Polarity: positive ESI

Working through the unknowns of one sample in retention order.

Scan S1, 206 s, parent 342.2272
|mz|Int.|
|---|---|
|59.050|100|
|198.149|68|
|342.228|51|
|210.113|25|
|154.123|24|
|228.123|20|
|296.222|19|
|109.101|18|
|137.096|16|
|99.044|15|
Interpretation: C18H32NO5+; most likely C18H31NO5 as [M+H]+. No structure assigned. This scan alone may not settle the call. (p = 0.80).
Peaks:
  m/z 342.228 C18H32NO5+ (precursor)
  m/z 296.222 C17H30NO3+
  m/z 228.123 C11H18NO4+
  m/z 210.113 C11H16NO3+
  m/z 198.149 C11H20NO2+
  m/z 154.123 C9H16NO+
  m/z 137.096 C9H13O+
  m/z 109.101 C8H13+
  m/z 99.044 C5H7O2+
  m/z 59.050 C3H7O+

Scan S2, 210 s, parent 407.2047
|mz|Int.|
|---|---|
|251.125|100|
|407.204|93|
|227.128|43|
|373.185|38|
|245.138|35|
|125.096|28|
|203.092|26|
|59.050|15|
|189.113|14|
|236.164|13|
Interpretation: C20H32NaO7+; most likely C20H32O7 as [M+Na]+. No structure assigned. This scan alone may not settle the call. (p = 0.74).
Peaks:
  m/z 407.204 C20H32NaO7+ (precursor)
  m/z 251.125 C12H20NaO4+
  m/z 245.138 C12H21O5+
  m/z 227.128 C12H19O4+
  m/z 203.092 C9H15O5+
  m/z 189.113 C9H17O4+
  m/z 125.096 C8H13O+
  m/z 59.050 C3H7O+

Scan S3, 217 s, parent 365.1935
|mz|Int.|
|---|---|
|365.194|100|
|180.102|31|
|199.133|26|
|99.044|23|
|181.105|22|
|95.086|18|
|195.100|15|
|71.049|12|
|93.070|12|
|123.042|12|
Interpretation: Ion formula probably C18H30NaO6+. This scan alone may not settle the call. (p = 0.77).
Peaks:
  m/z 365.194 C18H30NaO6+ (precursor)
  m/z 199.133 C11H19O3+
  m/z 195.100 C9H16NaO3+
  m/z 123.042 C5H8NaO2+
  m/z 99.044 C5H7O2+
  m/z 95.086 C7H11+
  m/z 93.070 C7H9+
  m/z 71.049 C4H7O+

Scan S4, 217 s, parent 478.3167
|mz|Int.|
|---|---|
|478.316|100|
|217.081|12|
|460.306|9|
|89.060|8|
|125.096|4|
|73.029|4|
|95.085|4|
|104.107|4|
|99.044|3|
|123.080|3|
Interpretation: Ion formula probably C27H44NO6+. (p = 0.58).
Peaks:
  m/z 478.316 C27H44NO6+ (precursor)
  m/z 460.306 C27H42NO5+
  m/z 125.096 C8H13O+
  m/z 123.080 C8H11O+
  m/z 104.107 C5H14NO+
  m/z 99.044 C5H7O2+
  m/z 95.085 C7H11+
  m/z 73.029 C3H5O2+

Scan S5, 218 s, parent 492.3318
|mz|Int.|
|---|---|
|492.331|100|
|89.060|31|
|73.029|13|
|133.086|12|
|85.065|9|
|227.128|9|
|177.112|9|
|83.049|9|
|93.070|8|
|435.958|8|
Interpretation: Ion formula probably C28H46NO6+. (p = 0.81).
Peaks:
  m/z 492.331 C28H46NO6+ (precursor)
  m/z 227.128 C12H19O4+
  m/z 93.070 C7H9+
  m/z 85.065 C5H9O+
  m/z 83.049 C5H7O+
  m/z 73.029 C3H5O2+

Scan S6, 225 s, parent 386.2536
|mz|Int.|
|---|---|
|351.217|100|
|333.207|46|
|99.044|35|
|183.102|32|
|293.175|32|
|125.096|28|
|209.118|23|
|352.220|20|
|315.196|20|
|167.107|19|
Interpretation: Ion formula probably C20H36NO6+. (p = 0.85).
Peaks:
  m/z 351.217 C20H31O5+
  m/z 333.207 C20H29O4+
  m/z 315.196 C20H27O3+
  m/z 293.175 C17H25O4+
  m/z 209.118 C12H17O3+
  m/z 183.102 C10H15O3+
  m/z 167.107 C10H15O2+
  m/z 125.096 C8H13O+
  m/z 99.044 C5H7O2+

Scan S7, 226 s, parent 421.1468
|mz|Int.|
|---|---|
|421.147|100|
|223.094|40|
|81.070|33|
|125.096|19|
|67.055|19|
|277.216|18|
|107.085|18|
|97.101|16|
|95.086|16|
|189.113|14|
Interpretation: Ion formula probably C19H26NaO9+. (p = 0.80).
Peaks:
  m/z 421.147 C19H26NaO9+ (precursor)
  m/z 223.094 C10H16NaO4+
  m/z 189.113 C9H17O4+
  m/z 125.096 C8H13O+
  m/z 107.085 C8H11+
  m/z 97.101 C7H13+
  m/z 95.086 C7H11+
  m/z 81.070 C6H9+
  m/z 67.055 C5H7+

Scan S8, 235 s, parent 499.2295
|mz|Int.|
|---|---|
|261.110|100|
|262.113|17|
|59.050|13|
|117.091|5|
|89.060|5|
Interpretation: Ion formula probably C26H36NaO8+. Another ion of the same compound would help confirm this. (p = 0.61).
Peaks:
  m/z 261.110 C13H18NaO4+
  m/z 117.091 C6H13O2+
  m/z 89.060 C4H9O2+
  m/z 59.050 C3H7O+

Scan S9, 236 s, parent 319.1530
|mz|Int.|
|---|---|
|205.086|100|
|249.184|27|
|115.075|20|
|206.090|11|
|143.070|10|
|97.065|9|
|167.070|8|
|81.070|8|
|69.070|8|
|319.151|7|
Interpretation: Ranked ion formulas (unconfirmed): C18H23O5+ (score 0.26, explains 79%). Small ions: 167.070 C9H11O3+, 143.070 C7H11O3+, 115.075 C6H11O2+, 97.065 C6H9O+, 81.070 C6H9+, 69.070 C5H9+.

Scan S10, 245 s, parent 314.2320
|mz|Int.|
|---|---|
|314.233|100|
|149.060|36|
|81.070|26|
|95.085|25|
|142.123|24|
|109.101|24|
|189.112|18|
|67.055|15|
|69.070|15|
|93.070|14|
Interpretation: Ion formula probably C17H32NO4+. (p = 0.79).
Peaks:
  m/z 314.233 C17H32NO4+ (precursor)
  m/z 189.112 C9H17O4+
  m/z 149.060 C9H9O2+
  m/z 142.123 C8H16NO+
  m/z 109.101 C8H13+
  m/z 95.085 C7H11+
  m/z 93.070 C7H9+
  m/z 81.070 C6H9+
  m/z 69.070 C5H9+
  m/z 67.055 C5H7+

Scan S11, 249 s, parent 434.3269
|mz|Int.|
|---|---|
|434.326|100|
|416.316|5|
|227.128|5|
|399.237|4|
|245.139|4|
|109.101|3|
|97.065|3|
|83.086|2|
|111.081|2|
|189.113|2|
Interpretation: Ion formula probably C26H44NO4+. (p = 0.87).
Peaks:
  m/z 434.326 C26H44NO4+ (precursor)
  m/z 416.316 C26H42NO3+
  m/z 227.128 C12H19O4+
  m/z 189.113 C9H17O4+
  m/z 111.081 C7H11O+
  m/z 109.101 C8H13+
  m/z 97.065 C6H9O+
  m/z 83.086 C6H11+

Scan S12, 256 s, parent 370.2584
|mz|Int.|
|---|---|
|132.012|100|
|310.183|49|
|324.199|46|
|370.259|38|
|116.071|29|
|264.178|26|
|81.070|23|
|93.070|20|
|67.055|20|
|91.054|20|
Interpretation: Composition C20H36NO5+; not identified further. This scan alone may not settle the call.

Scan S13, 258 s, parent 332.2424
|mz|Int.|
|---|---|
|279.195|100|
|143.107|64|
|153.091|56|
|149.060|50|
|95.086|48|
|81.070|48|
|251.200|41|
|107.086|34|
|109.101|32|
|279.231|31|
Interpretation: [M+NH4]+ of C17H30O5; a weak lead is 5-oxoheptadecanedioic acid, O=C(O)CCCCCCCCCCCC(=O)CCCC(=O)O or something close to it. (p = 0.51).
Peaks:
  m/z 279.195 C17H27O3+
  m/z 251.200 C16H27O2+
  m/z 153.091 C9H13O2+
  m/z 149.060 C9H9O2+
  m/z 143.107 C8H15O2+
  m/z 109.101 C8H13+
  m/z 107.086 C8H11+
  m/z 95.086 C7H11+
  m/z 81.070 C6H9+
Possible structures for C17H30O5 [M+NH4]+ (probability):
  9-oxoheptadecanedioic acid, O=C(O)CCCCCCCC(=O)CCCCCCCC(=O)O, p=0.30
  5-oxoheptadecanedioic acid, O=C(O)CCCCCCCCCCCC(=O)CCCC(=O)O, p=0.04
  6-oxoheptadecanedioic acid, O=C(O)CCCCCCCCCCC(=O)CCCCC(=O)O, p=0.03
  other, p=0.63

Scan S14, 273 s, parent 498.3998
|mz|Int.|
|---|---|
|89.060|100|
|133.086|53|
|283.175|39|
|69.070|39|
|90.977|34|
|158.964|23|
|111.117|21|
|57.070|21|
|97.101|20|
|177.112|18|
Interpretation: [M+NH4]+ of C25H52O8; a weak lead is CCCCCCCCCCCOCCOCCOCCOCCOCCOCCOCCO or something close to it. (p = 0.51).
Peaks:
  m/z 283.175 C12H27O7+
  m/z 177.112 C8H17O4+
  m/z 133.086 C6H13O3+
  m/z 111.117 C8H15+
  m/z 97.101 C7H13+
  m/z 89.060 C4H9O2+
  m/z 69.070 C5H9+
  m/z 57.070 C4H9+
Possible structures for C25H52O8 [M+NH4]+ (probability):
  CCCCCCCCCCCC(O)COCCOCCOCCOCCOCCOCCO (in silico), p=0.10
  CCCCCCCCCCCOCCOCCOCCOCCOCCOCCOCCO, p=0.04
  other, p=0.86

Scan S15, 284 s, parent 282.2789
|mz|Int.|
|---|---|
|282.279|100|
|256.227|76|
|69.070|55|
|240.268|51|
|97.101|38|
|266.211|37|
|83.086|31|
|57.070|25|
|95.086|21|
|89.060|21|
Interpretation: C18H36NO+; most likely C18H35NO as [M+H]+. No structure assigned. (p = 0.79).
Peaks:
  m/z 282.279 C18H36NO+ (precursor)
  m/z 240.268 C16H34N+
  m/z 97.101 C7H13+
  m/z 95.086 C7H11+
  m/z 83.086 C6H11+
  m/z 69.070 C5H9+
  m/z 57.070 C4H9+
